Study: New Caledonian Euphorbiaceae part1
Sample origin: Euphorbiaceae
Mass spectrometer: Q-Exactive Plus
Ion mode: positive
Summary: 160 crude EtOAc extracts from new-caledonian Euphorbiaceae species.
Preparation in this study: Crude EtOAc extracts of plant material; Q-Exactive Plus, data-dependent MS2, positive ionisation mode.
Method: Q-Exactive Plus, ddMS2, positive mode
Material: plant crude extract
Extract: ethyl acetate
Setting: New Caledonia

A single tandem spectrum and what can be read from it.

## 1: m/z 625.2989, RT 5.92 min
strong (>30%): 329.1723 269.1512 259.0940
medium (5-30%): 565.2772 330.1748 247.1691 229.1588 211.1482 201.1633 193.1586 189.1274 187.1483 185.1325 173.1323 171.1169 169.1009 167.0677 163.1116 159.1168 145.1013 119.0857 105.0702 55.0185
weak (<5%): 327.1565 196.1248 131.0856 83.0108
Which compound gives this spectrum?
Small ions: 173.1323 C13H17+, 171.1169 C13H15+, 169.1009 C13H13+, 159.1168 C12H15+, 145.1013 C11H13+, 119.0857 C9H11+, 105.0702 C8H9+, 55.0185 C3H3O+.
